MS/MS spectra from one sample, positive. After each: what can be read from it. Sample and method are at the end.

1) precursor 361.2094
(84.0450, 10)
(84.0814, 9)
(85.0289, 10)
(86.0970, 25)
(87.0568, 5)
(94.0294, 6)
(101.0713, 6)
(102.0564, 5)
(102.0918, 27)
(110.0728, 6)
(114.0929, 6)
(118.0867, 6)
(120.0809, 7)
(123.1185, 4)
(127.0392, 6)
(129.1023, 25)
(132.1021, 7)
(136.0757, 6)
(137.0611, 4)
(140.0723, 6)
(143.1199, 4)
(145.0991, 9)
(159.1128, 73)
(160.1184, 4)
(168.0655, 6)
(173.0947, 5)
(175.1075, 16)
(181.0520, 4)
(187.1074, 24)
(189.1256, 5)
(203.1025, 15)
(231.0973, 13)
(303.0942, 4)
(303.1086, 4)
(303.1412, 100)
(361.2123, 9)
Best ion formula, uncertain: C20H29N2O4+. It comes off at 77 s.
Annotated peaks: 84.0450: C4H6NO+; 84.0814: C5H10N+; 85.0289: C4H5O2+; 86.0970: C5H12N+; 94.0294: C5H4NO+; 101.0713: C4H9N2O+; 102.0918: C5H12NO+; 118.0867: C5H12NO2+; 120.0809: C8H10N+; 127.0392: C6H7O3+; 129.1023: C6H13N2O+; 132.1021: C6H14NO2+; 136.0757: C8H10NO+; 159.1128: C7H15N2O2+; 168.0655: C8H10NO3+; 175.1075: C7H15N2O3+; 187.1074: C8H15N2O3+; 203.1025: C8H15N2O4+; 361.2123: precursor

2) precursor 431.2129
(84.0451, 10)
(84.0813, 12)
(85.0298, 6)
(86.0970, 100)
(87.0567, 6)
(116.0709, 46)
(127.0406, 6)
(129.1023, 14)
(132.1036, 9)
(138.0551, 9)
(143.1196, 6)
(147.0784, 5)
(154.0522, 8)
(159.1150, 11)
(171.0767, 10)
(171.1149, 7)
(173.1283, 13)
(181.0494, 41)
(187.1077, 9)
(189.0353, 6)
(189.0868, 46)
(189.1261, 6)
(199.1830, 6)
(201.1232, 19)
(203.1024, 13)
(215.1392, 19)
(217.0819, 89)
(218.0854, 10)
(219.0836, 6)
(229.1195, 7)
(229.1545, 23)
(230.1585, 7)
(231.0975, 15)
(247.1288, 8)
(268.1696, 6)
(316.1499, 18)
Best ion formula, uncertain: C18H31N4O8+. This spectrum alone may not be enough to confirm it. It comes off at 76 s.
Annotated peaks: 84.0451: C4H6NO+; 84.0813: C5H10N+; 86.0970: C5H12N+; 116.0709: C5H10NO2+; 129.1023: C6H13N2O+; 138.0551: C7H8NO2+; 171.0767: C7H11N2O3+; 173.1283: C8H17N2O2+; 181.0494: C9H9O4+; 187.1077: C8H15N2O3+; 189.0353: C2H9N2O8+; 189.0868: C7H13N2O4+; 201.1232: C9H17N2O3+; 203.1024: C8H15N2O4+; 215.1392: C10H19N2O3+; 217.0819: C8H13N2O5+; 229.1195: C10H17N2O4+; 229.1545: C11H21N2O3+; 231.0975: C9H15N2O5+; 247.1288: C10H19N2O5+; 316.1499: C13H22N3O6+

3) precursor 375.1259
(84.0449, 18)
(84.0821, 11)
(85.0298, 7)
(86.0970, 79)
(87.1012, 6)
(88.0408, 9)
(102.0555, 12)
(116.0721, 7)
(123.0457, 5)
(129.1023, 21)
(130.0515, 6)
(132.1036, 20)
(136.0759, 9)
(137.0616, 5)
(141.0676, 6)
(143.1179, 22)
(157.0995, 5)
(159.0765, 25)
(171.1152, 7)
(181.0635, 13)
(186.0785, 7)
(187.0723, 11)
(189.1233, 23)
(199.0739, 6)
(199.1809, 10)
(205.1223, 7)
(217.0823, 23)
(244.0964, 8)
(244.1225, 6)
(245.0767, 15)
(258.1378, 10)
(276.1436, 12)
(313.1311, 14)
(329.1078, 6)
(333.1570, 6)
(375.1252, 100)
Low-mass fragments fit 159.0765 C6H11N2O3+, 143.1179 C7H15N2O+, 136.0759 C8H10NO+, 129.1023 C6H13N2O+, 102.0555 C4H8NO2+, 86.0970 C5H12N+, 84.0449 C4H6NO+. Often a marker: 86.0970 (leucine or isoleucine immonium), 84.0449 (glutamate or glutamine fragment); isomers are possible. It comes off at 72 s.

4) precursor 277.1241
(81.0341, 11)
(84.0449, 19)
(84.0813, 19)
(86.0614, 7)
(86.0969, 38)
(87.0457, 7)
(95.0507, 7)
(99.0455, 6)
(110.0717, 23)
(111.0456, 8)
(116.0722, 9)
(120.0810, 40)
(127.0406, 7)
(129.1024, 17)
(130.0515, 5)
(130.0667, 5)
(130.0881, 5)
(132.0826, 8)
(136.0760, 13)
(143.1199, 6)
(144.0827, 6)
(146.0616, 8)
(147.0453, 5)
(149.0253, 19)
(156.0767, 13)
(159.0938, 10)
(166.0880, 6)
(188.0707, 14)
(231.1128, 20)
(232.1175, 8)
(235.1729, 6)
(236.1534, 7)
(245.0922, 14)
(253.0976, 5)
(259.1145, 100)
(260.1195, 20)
Precursor loses H2O to 259.1145. Low-mass fragments fit 86.0969 C5H12N+, 84.0813 C5H10N+, 84.0449 C4H6NO+, 81.0341 C5H5O+. Often a marker: 86.0969 (leucine or isoleucine immonium), 84.0813 (lysine or pipecolate immonium), 84.0449 (glutamate or glutamine fragment); isomers are possible. It comes off at 77 s.

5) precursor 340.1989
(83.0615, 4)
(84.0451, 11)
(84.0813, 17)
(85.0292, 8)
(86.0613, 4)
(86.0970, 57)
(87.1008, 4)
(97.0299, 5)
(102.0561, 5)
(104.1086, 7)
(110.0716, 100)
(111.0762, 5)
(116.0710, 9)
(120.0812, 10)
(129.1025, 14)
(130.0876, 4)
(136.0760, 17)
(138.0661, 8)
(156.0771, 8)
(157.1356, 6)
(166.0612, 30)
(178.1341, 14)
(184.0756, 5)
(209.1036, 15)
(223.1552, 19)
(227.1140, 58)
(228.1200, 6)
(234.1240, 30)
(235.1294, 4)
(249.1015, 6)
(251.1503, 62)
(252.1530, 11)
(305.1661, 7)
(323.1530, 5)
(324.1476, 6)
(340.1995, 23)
[M+H]+ of C15H25N5O4; a weak lead is CCC(C)C(N)C(=O)NC(Cc1cnc[nH]1)C(=O)NC(C)C(=O)O or something close to it. Class: Polypeptides. It comes off at 86 s.
Structure candidates for C15H25N5O4 [M+H]+, most likely first: 0.09 CCC(C)C(N)C(=O)NC(Cc1cnc[nH]1)C(=O)NC(C)C(=O)O; 0.05 CC(C)CC(N)C(=O)NC(Cc1cnc[nH]1)C(=O)NC(C)C(=O)O; 0.86 none of these
Annotated peaks: 84.0451: C4H6NO+; 84.0813: C5H10N+; 85.0292: C4H5O2+; 86.0970: C5H12N+; 110.0716: C5H8N3+; 116.0710: C5H10NO2+; 120.0812: C8H10N+; 129.1025: C6H13N2O+; 136.0760: C8H10NO+; 138.0661: C6H8N3O+; 156.0771: C6H10N3O2+; 166.0612: C7H8N3O2+; 178.1341: C10H16N3+; 184.0756: C12H10NO+; 209.1036: C9H13N4O2+; 223.1552: C11H19N4O+; 227.1140: C9H15N4O3+; 234.1240: C12H16N3O2+; 251.1503: C12H19N4O2+ loss of C3H7NO2; 340.1995: precursor

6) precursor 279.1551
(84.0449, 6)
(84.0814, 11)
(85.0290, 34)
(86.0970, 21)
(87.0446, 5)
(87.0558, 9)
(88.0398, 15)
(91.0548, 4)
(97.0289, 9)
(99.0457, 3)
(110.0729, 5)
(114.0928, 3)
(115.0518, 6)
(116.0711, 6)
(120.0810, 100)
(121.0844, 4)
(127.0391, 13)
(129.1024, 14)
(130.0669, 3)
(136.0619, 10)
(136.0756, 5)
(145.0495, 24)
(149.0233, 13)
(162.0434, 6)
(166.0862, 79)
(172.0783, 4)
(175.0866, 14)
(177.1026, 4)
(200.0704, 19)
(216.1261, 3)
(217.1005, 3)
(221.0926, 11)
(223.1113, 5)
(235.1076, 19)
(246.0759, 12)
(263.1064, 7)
Best ion formula, uncertain: C11H23N2O6+. Another ion of the same compound would help confirm this. It comes off at 67 s.
Annotated peaks: 84.0449: C4H6NO+; 84.0814: C5H10N+; 85.0290: C4H5O2+; 86.0970: C5H12N+; 87.0446: C4H7O2+; 87.0558: C3H7N2O+; 88.0398: C3H6NO2+; 91.0548: C7H7+; 97.0289: C5H5O2+; 116.0711: C5H10NO2+; 120.0810: C8H10N+; 127.0391: C6H7O3+; 129.1024: C6H13N2O+; 136.0756: C8H10NO+; 145.0495: C6H9O4+; 149.0233: C8H5O3+; 166.0862: C9H12NO2+; 175.0866: C10H11N2O+; 177.1026: C10H13N2O+

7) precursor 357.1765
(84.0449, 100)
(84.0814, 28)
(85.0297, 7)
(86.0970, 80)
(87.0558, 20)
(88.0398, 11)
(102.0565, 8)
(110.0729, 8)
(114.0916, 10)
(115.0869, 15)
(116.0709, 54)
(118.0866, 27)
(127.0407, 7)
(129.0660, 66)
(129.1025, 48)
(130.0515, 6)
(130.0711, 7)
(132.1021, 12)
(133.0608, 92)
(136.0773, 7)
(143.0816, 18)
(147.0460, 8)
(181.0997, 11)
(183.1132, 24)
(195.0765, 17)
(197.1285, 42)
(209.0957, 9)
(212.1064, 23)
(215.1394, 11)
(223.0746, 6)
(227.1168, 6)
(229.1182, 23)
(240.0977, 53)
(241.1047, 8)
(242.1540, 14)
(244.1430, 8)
Low-mass fragments fit 143.0816 C6H11N2O2+, 132.1021 C6H14NO2+, 129.1025 C6H13N2O+, 129.0660 C5H9N2O2+, 118.0866 C5H12NO2+, 116.0709 C5H10NO2+, 115.0869 C5H11N2O+, 114.0916 C6H12NO+, 88.0398 C3H6NO2+, 87.0558 C3H7N2O+, 86.0970 C5H12N+, 84.0814 C5H10N+, 84.0449 C4H6NO+. Often a marker: 86.0970 (leucine or isoleucine immonium), 84.0814 (lysine or pipecolate immonium), 84.0449 (glutamate or glutamine fragment); isomers are possible. Candidate ion formulas, none certain: C15H25N4O6+, score 0.25. It comes off at 71 s.

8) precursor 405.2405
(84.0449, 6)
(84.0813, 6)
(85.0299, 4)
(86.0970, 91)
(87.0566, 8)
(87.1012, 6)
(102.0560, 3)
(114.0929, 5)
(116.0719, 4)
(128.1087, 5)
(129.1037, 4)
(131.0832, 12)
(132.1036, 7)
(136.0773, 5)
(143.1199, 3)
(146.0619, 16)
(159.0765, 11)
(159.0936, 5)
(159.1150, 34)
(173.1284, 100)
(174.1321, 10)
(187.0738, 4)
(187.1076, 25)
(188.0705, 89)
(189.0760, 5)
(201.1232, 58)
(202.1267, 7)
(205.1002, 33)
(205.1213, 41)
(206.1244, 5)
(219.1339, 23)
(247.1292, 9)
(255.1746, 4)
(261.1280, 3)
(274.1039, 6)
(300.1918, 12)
Low-mass fragments fit 159.0765 C6H11N2O3+, 86.0970 C5H12N+, 84.0813 C5H10N+, 84.0449 C4H6NO+. Often a marker: 86.0970 (leucine or isoleucine immonium); isomers are possible. It comes off at 67 s.

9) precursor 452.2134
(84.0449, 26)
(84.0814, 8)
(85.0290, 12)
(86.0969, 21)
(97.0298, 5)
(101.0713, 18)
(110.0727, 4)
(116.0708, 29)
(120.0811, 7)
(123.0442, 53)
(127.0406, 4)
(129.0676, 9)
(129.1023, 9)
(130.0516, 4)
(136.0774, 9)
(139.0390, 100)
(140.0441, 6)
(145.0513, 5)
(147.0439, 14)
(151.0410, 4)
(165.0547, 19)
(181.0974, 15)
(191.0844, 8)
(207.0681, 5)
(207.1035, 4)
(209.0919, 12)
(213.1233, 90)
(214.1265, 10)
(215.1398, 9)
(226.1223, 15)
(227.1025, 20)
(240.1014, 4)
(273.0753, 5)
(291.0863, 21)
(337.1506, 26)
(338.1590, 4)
C20H30N5O7+; most likely C20H29N5O7 as [M+H]+. No structure assigned. It comes off at 85 s.
Structure candidates for C20H29N5O7 [M+H]+, most likely first: 0.13 NC(=O)CCC(NC(=O)C1CCC(=O)N1)C(=O)N1CCCC1C(=O)N1CCCC1C(=O)O (in silico); 0.87 none of these
Annotated peaks: 84.0449: C4H6NO+; 84.0814: C5H10N+; 85.0290: C4H5O2+; 86.0969: C5H12N+; 101.0713: C4H9N2O+; 116.0708: C5H10NO2+; 120.0811: C8H10N+; 123.0442: C7H7O2+; 129.1023: C6H13N2O+; 139.0390: C7H7O3+; 145.0513: C7H5N4+; 147.0439: C9H7O2+; 165.0547: C9H9O3+; 181.0974: C9H13N2O2+; 209.0919: C10H13N2O3+; 213.1233: C10H17N2O3+; 215.1398: C10H19N2O3+; 226.1223: C15H16NO+; 227.1025: C10H15N2O4+; 273.0753: C15H13O5+; 291.0863: C15H15O6+; 337.1506: C15H21N4O5+

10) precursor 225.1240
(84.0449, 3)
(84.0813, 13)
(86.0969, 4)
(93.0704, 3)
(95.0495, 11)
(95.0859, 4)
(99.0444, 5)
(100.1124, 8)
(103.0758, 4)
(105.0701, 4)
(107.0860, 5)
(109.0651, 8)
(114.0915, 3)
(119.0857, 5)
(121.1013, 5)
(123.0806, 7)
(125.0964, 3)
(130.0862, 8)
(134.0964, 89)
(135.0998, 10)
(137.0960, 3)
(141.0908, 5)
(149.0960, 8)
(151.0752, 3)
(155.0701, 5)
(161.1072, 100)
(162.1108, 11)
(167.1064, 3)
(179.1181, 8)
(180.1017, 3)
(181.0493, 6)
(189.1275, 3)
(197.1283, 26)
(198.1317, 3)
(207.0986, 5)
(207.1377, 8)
C11H17N2O3+; most likely C11H16N2O3 as [M+H]+. No structure assigned. Class: Carboxylic acids and derivatives. It comes off at 82 s.
Structure candidates for C11H16N2O3 [M+H]+, most likely first: 0.52 2-amino-6-(2-formylpyrrol-1-yl)hexanoic acid, NC(CCCCn1cccc1C=O)C(=O)O; 0.48 none of these
Annotated peaks: 84.0813: C5H10N+; 95.0495: C6H7O+; 99.0444: C5H7O2+; 100.1124: C6H14N+; 103.0758: C5H11O2+; 105.0701: C8H9+; 107.0860: C8H11+; 109.0651: C7H9O+; 119.0857: C9H11+; 121.1013: C9H13+; 123.0806: C8H11O+; 130.0862: C6H12NO2+ loss of C5H5NO; 134.0964: C9H12N+ loss of C2H5NO3; 141.0908: C8H13O2+ loss of C3H4N2O; 149.0960: C10H13O+ loss of CH4N2O2; 155.0701: C8H11O3+ loss of C3H6N2; 161.1072: C10H13N2+ loss of CH2O2 + H2O; 179.1181: C10H15N2O+ loss of CH2O2; 197.1283: C10H17N2O2+ loss of CO

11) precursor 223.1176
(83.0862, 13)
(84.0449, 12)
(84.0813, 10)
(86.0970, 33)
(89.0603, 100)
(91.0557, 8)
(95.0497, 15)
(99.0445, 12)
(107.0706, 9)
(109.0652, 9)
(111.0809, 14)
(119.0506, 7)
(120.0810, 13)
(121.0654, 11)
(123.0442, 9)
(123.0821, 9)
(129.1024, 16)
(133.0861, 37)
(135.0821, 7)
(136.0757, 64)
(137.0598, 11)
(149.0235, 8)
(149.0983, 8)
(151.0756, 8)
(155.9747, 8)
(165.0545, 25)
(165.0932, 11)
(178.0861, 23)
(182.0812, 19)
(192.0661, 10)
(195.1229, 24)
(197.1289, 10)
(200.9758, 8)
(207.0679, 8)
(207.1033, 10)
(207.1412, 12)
Precursor loses CO to 195.1229. Low-mass fragments fit 136.0757 C8H10NO+, 129.1024 C6H13N2O+, 121.0654 C8H9O+, 120.0810 C8H10N+, 107.0706 C4H11O3+, 95.0497 C6H7O+, 89.0603 C4H9O2+, 86.0970 C5H12N+, 84.0813 C5H10N+, 84.0449 C4H6NO+, 83.0862 C6H11+. Often a marker: 136.0757 (tyrosine immonium), 89.0603 (polyethylene glycol unit), 86.0970 (leucine or isoleucine immonium); isomers are possible. It comes off at 75 s.

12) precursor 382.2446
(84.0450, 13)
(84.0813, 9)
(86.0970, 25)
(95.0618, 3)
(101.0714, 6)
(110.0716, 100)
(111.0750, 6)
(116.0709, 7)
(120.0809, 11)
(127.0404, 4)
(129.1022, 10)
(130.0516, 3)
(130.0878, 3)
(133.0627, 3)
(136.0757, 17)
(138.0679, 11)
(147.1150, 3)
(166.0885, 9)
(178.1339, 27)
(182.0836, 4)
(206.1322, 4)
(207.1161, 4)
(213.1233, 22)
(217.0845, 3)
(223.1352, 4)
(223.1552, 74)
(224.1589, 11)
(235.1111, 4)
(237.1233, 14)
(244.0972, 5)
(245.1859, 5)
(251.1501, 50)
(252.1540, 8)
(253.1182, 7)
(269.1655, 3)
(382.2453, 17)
[M+H]+ of C18H31N5O4; a weak lead is CCC(C)C(NC(=O)C(NC(=O)C(N)Cc1cnc[nH]1)C(C)CC)C(=O)O or something close to it. It comes off at 82 s.
Structure candidates for C18H31N5O4 [M+H]+, most likely first: 0.16 CC(C)CC(NC(=O)C(CC(C)C)NC(=O)C(N)Cc1cnc[nH]1)C(=O)O; 0.08 CCC(C)C(NC(=O)C(CC(C)C)NC(=O)C(N)Cc1cnc[nH]1)C(=O)O; 0.08 CCC(C)C(NC(=O)C(NC(=O)C(N)Cc1cnc[nH]1)C(C)CC)C(=O)O; 0.06 CCC(C)C(NC(=O)C(N)Cc1cnc[nH]1)C(=O)NC(CC(C)C)C(=O)O; 0.62 none of these
Annotated peaks: 84.0450: C4H6NO+; 84.0813: C5H10N+; 86.0970: C5H12N+; 101.0714: C4H9N2O+; 110.0716: C5H8N3+; 116.0709: C5H10NO2+; 120.0809: C8H10N+; 129.1022: C6H13N2O+; 136.0757: C8H10NO+; 138.0679: C8H10O2+•; 178.1339: C10H16N3+; 213.1233: C10H17N2O3+; 223.1552: C11H19N4O+; 237.1233: C12H17N2O3+; 245.1859: C12H25N2O3+; 251.1501: C12H19N4O2+; 253.1182: C12H17N2O4+; 382.2453: precursor

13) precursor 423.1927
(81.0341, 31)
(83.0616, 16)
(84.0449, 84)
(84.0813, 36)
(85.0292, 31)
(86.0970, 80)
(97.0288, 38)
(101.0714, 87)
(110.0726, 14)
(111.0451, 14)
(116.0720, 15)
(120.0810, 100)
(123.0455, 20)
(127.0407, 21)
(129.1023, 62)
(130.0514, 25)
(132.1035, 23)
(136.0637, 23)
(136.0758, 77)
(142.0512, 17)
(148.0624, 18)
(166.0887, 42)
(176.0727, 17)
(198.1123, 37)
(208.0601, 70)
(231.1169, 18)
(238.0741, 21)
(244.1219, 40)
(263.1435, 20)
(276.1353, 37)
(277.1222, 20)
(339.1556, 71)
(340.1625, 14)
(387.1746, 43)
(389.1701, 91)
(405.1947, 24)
Low-mass fragments fit 136.0758 C8H10NO+, 129.1023 C6H13N2O+, 120.0810 C8H10N+, 101.0714 C4H9N2O+, 97.0288 C5H5O2+, 86.0970 C5H12N+, 85.0292 C4H5O2+, 84.0813 C5H10N+, 84.0449 C4H6NO+, 81.0341 C5H5O+. Often a marker: 136.0758 (tyrosine immonium), 120.0810 (phenylalanine immonium), 86.0970 (leucine or isoleucine immonium); isomers are possible. It comes off at 78 s.

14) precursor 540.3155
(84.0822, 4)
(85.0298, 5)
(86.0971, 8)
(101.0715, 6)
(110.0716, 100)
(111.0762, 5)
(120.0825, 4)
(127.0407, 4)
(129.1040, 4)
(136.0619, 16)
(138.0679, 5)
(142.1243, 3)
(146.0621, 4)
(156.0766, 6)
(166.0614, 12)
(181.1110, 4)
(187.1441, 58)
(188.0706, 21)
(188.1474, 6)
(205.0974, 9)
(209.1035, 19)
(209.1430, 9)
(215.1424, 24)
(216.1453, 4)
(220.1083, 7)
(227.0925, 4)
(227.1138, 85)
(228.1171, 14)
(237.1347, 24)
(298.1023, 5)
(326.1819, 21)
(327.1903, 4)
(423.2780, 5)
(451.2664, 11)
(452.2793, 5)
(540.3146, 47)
Low-mass fragments fit 156.0766 C6H10N3O2+, 136.0619 C5H6N5+, 101.0715 C4H9N2O+, 86.0971 C5H12N+. Often a marker: 136.0619 (protonated adenine); isomers are possible. It comes off at 66 s.

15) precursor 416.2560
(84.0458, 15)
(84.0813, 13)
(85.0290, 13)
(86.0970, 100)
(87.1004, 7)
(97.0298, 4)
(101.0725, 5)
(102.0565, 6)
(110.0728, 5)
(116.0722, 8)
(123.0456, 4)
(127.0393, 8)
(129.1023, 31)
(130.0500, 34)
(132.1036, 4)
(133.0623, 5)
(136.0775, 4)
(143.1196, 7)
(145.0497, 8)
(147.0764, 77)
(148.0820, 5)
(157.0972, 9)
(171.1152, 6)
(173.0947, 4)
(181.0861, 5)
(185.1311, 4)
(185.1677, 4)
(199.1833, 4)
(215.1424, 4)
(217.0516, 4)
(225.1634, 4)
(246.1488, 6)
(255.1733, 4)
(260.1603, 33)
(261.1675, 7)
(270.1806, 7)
Low-mass fragments fit 157.0972 C7H13N2O2+, 147.0764 C5H11N2O3+, 130.0500 C5H8NO3+, 129.1023 C6H13N2O+, 127.0393 C6H7O3+, 86.0970 C5H12N+, 85.0290 C4H5O2+, 84.0813 C5H10N+. Often a marker: 86.0970 (leucine or isoleucine immonium); isomers are possible. It comes off at 71 s.

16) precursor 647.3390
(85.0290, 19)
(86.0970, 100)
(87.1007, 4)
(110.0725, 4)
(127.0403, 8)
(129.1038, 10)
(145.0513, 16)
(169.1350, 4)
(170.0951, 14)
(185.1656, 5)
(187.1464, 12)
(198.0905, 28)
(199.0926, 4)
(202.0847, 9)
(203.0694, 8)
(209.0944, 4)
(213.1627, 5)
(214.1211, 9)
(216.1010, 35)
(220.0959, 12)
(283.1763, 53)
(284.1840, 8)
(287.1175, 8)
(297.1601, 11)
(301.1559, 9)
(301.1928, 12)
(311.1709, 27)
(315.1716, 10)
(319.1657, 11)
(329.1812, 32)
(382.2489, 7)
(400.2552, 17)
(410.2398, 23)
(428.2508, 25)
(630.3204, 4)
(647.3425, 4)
Low-mass fragments fit 86.0970 C5H12N+, 85.0290 C4H5O2+. Often a marker: 86.0970 (leucine or isoleucine immonium); isomers are possible. It comes off at 83 s.

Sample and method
Source given for the study: environmental samples
Instrument: Q-Exactive
Preparation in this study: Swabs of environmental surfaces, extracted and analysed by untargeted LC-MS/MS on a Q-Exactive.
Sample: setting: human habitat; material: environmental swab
Project: MS Human Habitat Group 2
Repository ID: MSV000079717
